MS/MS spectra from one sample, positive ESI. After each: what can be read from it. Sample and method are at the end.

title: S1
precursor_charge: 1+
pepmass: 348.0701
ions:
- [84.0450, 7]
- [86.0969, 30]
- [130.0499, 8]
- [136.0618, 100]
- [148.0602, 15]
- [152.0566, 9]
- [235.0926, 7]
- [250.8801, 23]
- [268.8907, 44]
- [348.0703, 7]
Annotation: [M+H]+ of C10H14N5O7P; a weak lead is adenosine 5'-monophosphate, Nc1ncnc2c1ncn2C1OC(COP(=O)(O)O)C(O)C1O or something close to it. Retention time: 0.4 min.
Possible structures for C10H14N5O7P [M+H]+ (probability): adenosine 5'-monophosphate, Nc1ncnc2c1ncn2C1OC(COP(=O)(O)O)C(O)C1O 0.19; 7-(5-O-phosphono-ribofuranosyl)-7H-purin-2-amine, N=c1nc2ncn(C3OC(COP(=O)(O)O)C(O)C3O)c2c[nH]1 0.04; 3'-AMP, Nc1ncnc2c1ncn2C1OC(CO)C(OP(=O)(O)O)C1O 0.03; not listed 0.74
Peaks: 84.0450 C4H6NO+; 86.0969 C5H12N+; 130.0499 C5H8NO3+; 136.0618 C5H6N5+; 148.0602 C5H10NO4+; 348.0703 C10H15N5O7P+ (precursor)

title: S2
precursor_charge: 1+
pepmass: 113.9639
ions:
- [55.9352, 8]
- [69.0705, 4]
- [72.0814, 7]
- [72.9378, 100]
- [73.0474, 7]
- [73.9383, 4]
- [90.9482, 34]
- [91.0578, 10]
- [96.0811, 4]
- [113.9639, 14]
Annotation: Likely iron adduct ion: FeC2H4NO+. Retention time: 0.4 min.

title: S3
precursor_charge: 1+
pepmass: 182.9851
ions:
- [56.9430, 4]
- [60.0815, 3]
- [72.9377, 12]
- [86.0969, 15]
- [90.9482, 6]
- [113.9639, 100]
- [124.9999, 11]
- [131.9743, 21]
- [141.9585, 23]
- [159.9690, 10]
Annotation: Reads as inorganic or metal-containing ion. Retention time: 0.4 min.

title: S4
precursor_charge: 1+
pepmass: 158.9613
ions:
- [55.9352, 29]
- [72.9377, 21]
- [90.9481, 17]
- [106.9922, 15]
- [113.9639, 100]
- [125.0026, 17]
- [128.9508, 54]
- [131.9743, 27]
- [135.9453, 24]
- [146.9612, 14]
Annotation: Reads as inorganic or metal-containing ion. Retention time: 0.4 min.

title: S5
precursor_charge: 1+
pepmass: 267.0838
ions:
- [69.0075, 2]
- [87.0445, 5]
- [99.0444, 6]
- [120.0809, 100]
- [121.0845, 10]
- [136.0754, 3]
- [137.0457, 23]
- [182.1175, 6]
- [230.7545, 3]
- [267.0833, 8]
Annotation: Ranked ion formulas (unconfirmed): C9H11N6O4+ (score 0.58, explains 68%). The first would be C9H10N6O4 as [M+H]+. Under C9H11N6O4+: fragment formulas: 137.0457 C5H5N4O+, 99.0444 C5H7O2+, 87.0445 C4H7O2+. Retention time: 0.5 min.

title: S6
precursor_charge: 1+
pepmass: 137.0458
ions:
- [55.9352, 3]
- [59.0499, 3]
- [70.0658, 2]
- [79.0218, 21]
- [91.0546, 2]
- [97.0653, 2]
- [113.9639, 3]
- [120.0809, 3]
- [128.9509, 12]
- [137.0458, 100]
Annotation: C5H5N4O+; most likely C5H4N4O as [M+H]+. No structure assigned. Retention time: 0.5 min.

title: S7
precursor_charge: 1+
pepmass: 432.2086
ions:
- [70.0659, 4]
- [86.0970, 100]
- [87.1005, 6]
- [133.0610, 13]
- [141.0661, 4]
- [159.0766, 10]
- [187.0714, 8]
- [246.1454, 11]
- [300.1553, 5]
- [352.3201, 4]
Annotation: Ion formula probably C17H30N5O8+. This spectrum alone may not be enough to confirm it. Retention time: 0.5 min.
Peaks: 86.0970 C5H12N+; 133.0610 C4H9N2O3+; 159.0766 C6H11N2O3+; 187.0714 C7H11N2O4+; 246.1454 C10H20N3O4+ (loss of C7H10N2O4); 300.1553 C13H22N3O5+ (loss of C4H8N2O3)

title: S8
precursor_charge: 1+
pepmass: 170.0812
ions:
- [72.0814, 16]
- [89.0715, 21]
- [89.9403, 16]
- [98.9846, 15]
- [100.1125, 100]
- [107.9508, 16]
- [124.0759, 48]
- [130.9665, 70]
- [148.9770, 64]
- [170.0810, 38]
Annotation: The ion is C8H12NO3+. This scan alone may not settle the call. Much of the strong signal is not assigned to this ion. Retention time: 0.5 min.

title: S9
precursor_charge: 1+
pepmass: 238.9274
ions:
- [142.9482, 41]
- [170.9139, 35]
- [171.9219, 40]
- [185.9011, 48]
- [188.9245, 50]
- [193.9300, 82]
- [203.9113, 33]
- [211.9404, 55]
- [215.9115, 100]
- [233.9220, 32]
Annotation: Reads as inorganic or metal-containing ion. Retention time: 0.5 min.

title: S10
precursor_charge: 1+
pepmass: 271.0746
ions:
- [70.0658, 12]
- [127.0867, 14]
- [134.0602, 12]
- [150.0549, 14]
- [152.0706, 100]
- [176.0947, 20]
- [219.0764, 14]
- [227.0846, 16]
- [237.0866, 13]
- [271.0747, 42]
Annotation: C11H15N2O4S+; most likely C11H14N2O4S as [M+H]+. No structure assigned. Retention time: 0.5 min.
Possible structures for C11H14N2O4S [M+H]+ (probability): Cc1ncc(CO)c(C2NC(C(=O)O)CS2)c1O 0.23; Cc1ncc(CO)c(C=NC(CS)C(=O)O)c1O (in silico) 0.04; not listed 0.73
Peaks: 70.0658 C4H8N+; 127.0867 C6H11N2O+ (loss of C5H4O3S); 134.0602 C8H8NO+ (loss of C3H7NO3S); 150.0549 C8H8NO2+ (loss of C3H7NO2S); 152.0706 C8H10NO2+ (loss of C3H5NO2S); 176.0947 C10H12N2O+•; 219.0764 C11H11N2O3+ (loss of H4OS); 227.0846 C10H15N2O2S+ (loss of CO2); 237.0866 C11H13N2O4+ (loss of H2S); 271.0747 C11H15N2O4S+ (precursor)

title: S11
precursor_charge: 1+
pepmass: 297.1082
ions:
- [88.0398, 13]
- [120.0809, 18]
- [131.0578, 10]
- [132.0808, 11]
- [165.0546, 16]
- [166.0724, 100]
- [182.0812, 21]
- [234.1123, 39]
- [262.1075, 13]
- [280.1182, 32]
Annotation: The ion is C13H17N2O6+. Retention time: 0.5 min.

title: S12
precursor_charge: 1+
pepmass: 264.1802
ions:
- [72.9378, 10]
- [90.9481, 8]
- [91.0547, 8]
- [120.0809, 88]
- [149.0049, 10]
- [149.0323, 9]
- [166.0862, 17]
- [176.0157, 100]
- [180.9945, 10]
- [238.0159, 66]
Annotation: Ion formula probably C12H26NO5+. This spectrum alone may not be enough to confirm it. Much of the strong signal is not assigned to this ion. Retention time: 0.5 min.

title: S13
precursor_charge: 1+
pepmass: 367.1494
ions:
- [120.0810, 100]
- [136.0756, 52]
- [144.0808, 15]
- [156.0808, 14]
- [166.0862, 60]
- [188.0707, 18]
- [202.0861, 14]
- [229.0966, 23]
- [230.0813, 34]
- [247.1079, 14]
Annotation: C17H23N2O7+; most likely C17H22N2O7 as [M+H]+. No structure assigned. Retention time: 0.5 min.
Possible structures for C17H22N2O7 [M+H]+ (probability): Tryptophan 2-C-mannoside, NC(Cc1c(C2OC(CO)C(O)C(O)C2O)[nH]c2ccccc12)C(=O)O 0.28; 1-beta-D-Glucopyranosyl-L-tryptophan, NC(Cc1cn(C2OC(CO)C(O)C(O)C2O)c2ccccc12)C(=O)O 0.07; not listed 0.65
Peaks: 120.0810 C8H10N+; 136.0756 C8H10NO+; 144.0808 C10H10N+; 156.0808 C11H10N+; 166.0862 C9H12NO2+; 188.0707 C11H10NO2+ (loss of C6H13NO5); 202.0861 C12H12NO2+ (loss of C5H11NO5); 229.0966 C13H13N2O2+ (loss of C4H10O5); 230.0813 C13H12NO3+ (loss of C4H11NO4); 247.1079 C13H15N2O3+ (loss of C4H8O4)

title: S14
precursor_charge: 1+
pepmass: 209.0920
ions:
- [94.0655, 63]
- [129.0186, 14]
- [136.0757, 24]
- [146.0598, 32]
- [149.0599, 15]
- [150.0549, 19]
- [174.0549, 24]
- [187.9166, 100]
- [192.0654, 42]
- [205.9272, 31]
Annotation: Best structure, with high confidence: Kynurenine, Nc1ccccc1C(=O)CC(N)C(=O)O (C10H12N2O3, [M+H]+). Retention time: 0.5 min.
Possible structures for C10H12N2O3 [M+H]+ (probability): Kynurenine, Nc1ccccc1C(=O)CC(N)C(=O)O 0.98; not listed 0.02
Peaks: 94.0655 C6H8N+ (*c1ccccc1N); 136.0757 C8H10NO+ (*CC(=O)c1ccccc1N); 146.0598 C9H8NO+ (loss of CH5NO2); 149.0599 C9H9O2+ (loss of CH4N2O); 150.0549 C8H8NO2+ (loss of C2H5NO); 174.0549 C10H8NO2+ (loss of H2O + NH3); 192.0654 C10H10NO3+ (loss of NH3)

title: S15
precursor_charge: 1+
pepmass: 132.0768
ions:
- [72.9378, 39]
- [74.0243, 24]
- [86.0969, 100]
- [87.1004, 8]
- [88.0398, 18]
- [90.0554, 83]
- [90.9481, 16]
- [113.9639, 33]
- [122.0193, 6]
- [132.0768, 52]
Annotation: The ion is C4H10N3O2+. Much of the strong signal is not assigned to this ion. Retention time: 0.6 min.

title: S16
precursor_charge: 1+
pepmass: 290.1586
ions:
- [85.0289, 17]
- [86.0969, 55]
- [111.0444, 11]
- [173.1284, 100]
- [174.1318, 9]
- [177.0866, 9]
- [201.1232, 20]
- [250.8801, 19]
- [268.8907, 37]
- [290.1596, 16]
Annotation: Ion formula probably C13H24NO6+. Much of the strong signal is not assigned to this ion. Retention time: 0.6 min.

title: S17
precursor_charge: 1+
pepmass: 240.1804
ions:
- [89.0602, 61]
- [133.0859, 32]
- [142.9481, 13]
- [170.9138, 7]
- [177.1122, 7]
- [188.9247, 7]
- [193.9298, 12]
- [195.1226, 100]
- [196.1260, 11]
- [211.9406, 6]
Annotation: Tentatively 3,6,9,12-Tetraoxatetradecan-1-ol, CCOCCOCCOCCOCCO (C10H22O5, [M+NH4]+). Class: Organooxygen compounds. This scan alone may not settle the call. Retention time: 0.6 min.
Possible structures for C10H22O5 [M+NH4]+ (probability): 3,6,9,12-Tetraoxatetradecan-1-ol, CCOCCOCCOCCOCCO 0.55; not listed 0.45
Peaks: 89.0602 C4H9O2+ (loss of C6H17NO3); 177.1122 C8H17O4+ (loss of C2H9NO); 195.1226 C8H19O5+ (loss of C2H7N)

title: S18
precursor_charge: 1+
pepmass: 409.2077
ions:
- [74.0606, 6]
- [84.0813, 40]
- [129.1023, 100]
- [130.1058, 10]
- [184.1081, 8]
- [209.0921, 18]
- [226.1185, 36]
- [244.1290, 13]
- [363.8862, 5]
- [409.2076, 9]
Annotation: Likely Asp-Lys-Phe, NCCCCC(NC(=O)C(N)CC(=O)O)C(=O)NC(Cc1ccccc1)C(=O)O or a close isomer (C19H28N4O6, [M+H]+). Class: Polypeptides. Retention time: 0.6 min.
Possible structures for C19H28N4O6 [M+H]+ (probability): Asp-Lys-Phe, NCCCCC(NC(=O)C(N)CC(=O)O)C(=O)NC(Cc1ccccc1)C(=O)O 0.71; not listed 0.29
Peaks: 74.0606 C3H8NO+; 84.0813 C5H10N+; 129.1023 C6H13N2O+; 184.1081 C8H14N3O2+; 209.0921 C10H13N2O3+; 226.1185 C10H16N3O3+ (loss of C9H13NO3); 244.1290 C10H18N3O4+ (loss of C9H11NO2); 409.2076 C19H29N4O6+ (precursor)

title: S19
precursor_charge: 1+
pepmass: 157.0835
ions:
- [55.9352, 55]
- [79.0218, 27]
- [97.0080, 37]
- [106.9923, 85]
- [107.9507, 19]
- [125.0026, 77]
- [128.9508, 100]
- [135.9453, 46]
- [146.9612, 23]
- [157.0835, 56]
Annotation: Ion formula probably C6H14NaO3+. Another ion of the same compound would help confirm this. Much of the strong signal is not assigned to this ion. Retention time: 0.6 min.

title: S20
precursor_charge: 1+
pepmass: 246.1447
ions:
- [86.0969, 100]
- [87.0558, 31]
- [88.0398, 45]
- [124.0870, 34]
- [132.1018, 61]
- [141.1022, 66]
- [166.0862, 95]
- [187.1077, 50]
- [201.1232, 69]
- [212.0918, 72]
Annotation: C10H20N3O4+; most likely C10H19N3O4 as [M+H]+. No structure assigned. Retention time: 0.6 min.
Possible structures for C10H19N3O4 [M+H]+ (probability): Asn-Leu, CC(C)CC(NC(=O)C(N)CC(N)=O)C(=O)O 0.12; Asparaginyl-Isoleucine, CCC(C)C(NC(=O)C(N)CC(N)=O)C(=O)O 0.04; not listed 0.84
Peaks: 86.0969 C5H12N+ (loss of C5H8N2O4); 87.0558 C3H7N2O+ (loss of C7H13NO3); 88.0398 C3H6NO2+ (loss of C7H14N2O2); 124.0870 C6H10N3+ (loss of C4H10O4); 132.1018 C6H14NO2+ (loss of C4H6N2O2); 141.1022 C7H13N2O+ (loss of C3H7NO3); 166.0862 C9H12NO2+ (loss of CH8N2O2); 187.1077 C8H15N2O3+ (loss of C2H5NO); 201.1232 C9H17N2O3+ (loss of CH3NO)

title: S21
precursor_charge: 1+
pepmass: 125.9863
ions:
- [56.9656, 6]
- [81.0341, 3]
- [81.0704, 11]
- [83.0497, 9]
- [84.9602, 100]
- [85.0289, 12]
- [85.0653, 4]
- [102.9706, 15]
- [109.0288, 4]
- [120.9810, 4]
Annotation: Likely calcium adduct ion: CaC3H4NO2+. Retention time: 0.6 min.

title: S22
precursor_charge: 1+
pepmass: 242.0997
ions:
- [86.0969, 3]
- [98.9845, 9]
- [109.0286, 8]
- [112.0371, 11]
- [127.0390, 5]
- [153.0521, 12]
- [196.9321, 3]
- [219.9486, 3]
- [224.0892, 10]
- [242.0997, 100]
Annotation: Likely pantothenic acid, CC(C)(CO)C(O)C(=O)NCCC(=O)O (C9H17NO5, [M+Na]+). Retention time: 0.6 min.
Possible structures for C9H17NO5 [M+Na]+ (probability): pantothenic acid, CC(C)(CO)C(O)C(=O)NCCC(=O)O 0.78; not listed 0.22
Peaks: 86.0969 C5H12N+ (loss of C4H5NaO5); 109.0286 C6H5O2+ (loss of C3H12NNaO3); 112.0371 C3H7NNaO2+ (loss of C6H10O3); 127.0390 C6H7O3+ (loss of C3H10NNaO2); 153.0521 C6H10NaO3+ (loss of C3H7NO2); 224.0892 C9H15NNaO4+ (loss of H2O); 242.0997 C9H17NNaO5+ (precursor)

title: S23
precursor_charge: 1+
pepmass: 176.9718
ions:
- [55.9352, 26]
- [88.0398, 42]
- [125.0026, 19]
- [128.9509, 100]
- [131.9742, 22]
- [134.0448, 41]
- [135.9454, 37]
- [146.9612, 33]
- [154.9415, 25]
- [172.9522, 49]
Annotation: Reads as inorganic or metal-containing ion. Retention time: 0.6 min.

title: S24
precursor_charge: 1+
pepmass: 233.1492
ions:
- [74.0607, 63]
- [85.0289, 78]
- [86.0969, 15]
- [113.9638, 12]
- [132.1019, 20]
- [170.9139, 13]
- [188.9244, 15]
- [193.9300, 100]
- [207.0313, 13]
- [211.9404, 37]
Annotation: C10H21N2O4+; most likely C10H20N2O4 as [M+H]+. No structure assigned. Retention time: 0.6 min.

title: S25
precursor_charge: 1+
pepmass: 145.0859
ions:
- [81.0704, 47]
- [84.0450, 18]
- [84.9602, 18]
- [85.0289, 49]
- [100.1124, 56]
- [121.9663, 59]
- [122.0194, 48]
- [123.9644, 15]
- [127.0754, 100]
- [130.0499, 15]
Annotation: C7H13O3+; most likely C7H12O3 as [M+H]+. No structure assigned. Much of the strong signal is not assigned to this ion. Retention time: 0.7 min.

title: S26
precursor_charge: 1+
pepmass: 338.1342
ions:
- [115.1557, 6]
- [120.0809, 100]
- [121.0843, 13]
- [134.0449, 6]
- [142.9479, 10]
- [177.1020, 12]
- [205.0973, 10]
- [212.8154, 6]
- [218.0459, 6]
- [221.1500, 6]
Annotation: C15H20N3O6+; most likely C15H19N3O6 as [M+H]+. No structure assigned. Retention time: 0.7 min.
Possible structures for C15H19N3O6 [M+H]+ (probability): Phe-Gly-Asp, NC(Cc1ccccc1)C(=O)NCC(=O)NC(CC(=O)O)C(=O)O 0.29; Gly-Phe-Asp, NCC(=O)NC(Cc1ccccc1)C(=O)NC(CC(=O)O)C(=O)O 0.07; Asp-Gly-Phe, NC(CC(=O)O)C(=O)NCC(=O)NC(Cc1ccccc1)C(=O)O 0.03; not listed 0.61
Peaks: 120.0809 C8H10N+; 134.0449 C4H8NO4+; 177.1020 C10H13N2O+ (loss of C5H7NO5); 205.0973 C11H13N2O2+ (loss of C4H7NO4); 218.0459 C11H8NO4+ (loss of C4H12N2O2)

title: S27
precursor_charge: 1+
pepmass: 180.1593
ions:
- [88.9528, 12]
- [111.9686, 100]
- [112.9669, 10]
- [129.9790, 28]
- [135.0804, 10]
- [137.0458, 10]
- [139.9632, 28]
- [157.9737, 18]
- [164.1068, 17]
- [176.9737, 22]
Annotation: Reads as inorganic or metal-containing ion. This scan alone may not settle the call. Retention time: 0.7 min.

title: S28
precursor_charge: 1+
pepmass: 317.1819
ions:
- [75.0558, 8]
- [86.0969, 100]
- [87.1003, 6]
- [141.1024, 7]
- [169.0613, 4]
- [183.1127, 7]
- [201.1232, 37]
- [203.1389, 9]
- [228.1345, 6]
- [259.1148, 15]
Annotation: C13H25N4O5+; most likely C13H24N4O5 as [M+H]+. No structure assigned. This scan alone may not settle the call. Retention time: 0.7 min.
Peaks: 75.0558 C2H7N2O+; 86.0969 C5H12N+; 141.1024 C7H13N2O+ (loss of C6H12N2O4); 183.1127 C9H15N2O2+ (loss of C4H10N2O3); 201.1232 C9H17N2O3+ (loss of C4H8N2O2); 203.1389 C9H19N2O3+ (loss of C4H6N2O2); 228.1345 C10H18N3O3+ (loss of C3H7NO2)

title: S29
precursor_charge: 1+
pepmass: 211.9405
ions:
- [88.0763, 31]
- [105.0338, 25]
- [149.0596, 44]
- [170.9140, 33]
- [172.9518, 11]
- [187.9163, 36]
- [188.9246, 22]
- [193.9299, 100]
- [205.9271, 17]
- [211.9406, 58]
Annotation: Reads as inorganic or metal-containing ion. Retention time: 0.7 min.

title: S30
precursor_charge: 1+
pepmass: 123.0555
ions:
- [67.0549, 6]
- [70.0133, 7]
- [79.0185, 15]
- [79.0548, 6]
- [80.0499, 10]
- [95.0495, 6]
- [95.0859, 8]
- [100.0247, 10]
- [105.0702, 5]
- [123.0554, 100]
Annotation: Likely Nicotinamide, NC(=O)c1cccnc1 (C6H6N2O, [M+H]+). Retention time: 0.7 min.

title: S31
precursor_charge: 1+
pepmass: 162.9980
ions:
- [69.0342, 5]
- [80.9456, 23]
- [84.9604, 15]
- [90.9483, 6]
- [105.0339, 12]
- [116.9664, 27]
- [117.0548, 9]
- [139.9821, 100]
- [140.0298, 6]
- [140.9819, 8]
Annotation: Reads as inorganic or metal-containing ion. Retention time: 0.7 min.

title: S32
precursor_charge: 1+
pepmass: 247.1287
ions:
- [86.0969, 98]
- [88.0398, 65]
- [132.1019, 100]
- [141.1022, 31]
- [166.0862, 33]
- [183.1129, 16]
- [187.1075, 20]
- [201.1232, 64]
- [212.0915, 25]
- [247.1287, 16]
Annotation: C10H19N2O5+; most likely C10H18N2O5 as [M+H]+. No structure assigned. Class: Carboxylic acids and derivatives. Retention time: 0.7 min.
Possible structures for C10H18N2O5 [M+H]+ (probability): aspartylleucine, CC(C)CC(NC(=O)C(N)CC(=O)O)C(=O)O 0.30; Asp-Ile, CCC(C)C(NC(=O)C(N)CC(=O)O)C(=O)O 0.23; not listed 0.47
Peaks: 86.0969 C5H12N+ (loss of C5H7NO5); 88.0398 C3H6NO2+ (loss of C7H13NO3); 132.1019 C6H14NO2+ (loss of C4H5NO3); 141.1022 C7H13N2O+ (loss of C3H6O4); 166.0862 C9H12NO2+ (loss of CH7NO3); 183.1129 C9H15N2O2+ (loss of CH2O2 + H2O); 187.1075 C8H15N2O3+ (loss of C2H4O2); 201.1232 C9H17N2O3+ (loss of CH2O2); 212.0915 C10H14NO4+ (loss of H2O + NH3); 247.1287 C10H19N2O5+ (precursor)

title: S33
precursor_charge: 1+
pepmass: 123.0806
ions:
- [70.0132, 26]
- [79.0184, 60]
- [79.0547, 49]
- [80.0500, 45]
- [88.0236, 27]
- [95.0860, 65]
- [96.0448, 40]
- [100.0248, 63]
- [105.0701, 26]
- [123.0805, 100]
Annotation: C8H11O+; most likely C8H10O as [M+H]+. No structure assigned. Retention time: 0.7 min.

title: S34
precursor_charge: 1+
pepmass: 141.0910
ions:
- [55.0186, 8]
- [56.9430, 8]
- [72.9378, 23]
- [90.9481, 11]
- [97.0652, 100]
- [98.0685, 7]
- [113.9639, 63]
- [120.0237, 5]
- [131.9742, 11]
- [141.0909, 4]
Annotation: The ion is C8H13O2+. Possibly formed in the source. Much of the strong signal is not assigned to this ion. Retention time: 0.7 min.

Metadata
Organism or sample type: Homo sapiens
Acquired on: Q Exactive
Study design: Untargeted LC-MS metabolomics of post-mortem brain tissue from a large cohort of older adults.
Sample: material: brain tissue
Title: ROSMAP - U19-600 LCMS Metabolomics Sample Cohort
Keywords: brain
Repository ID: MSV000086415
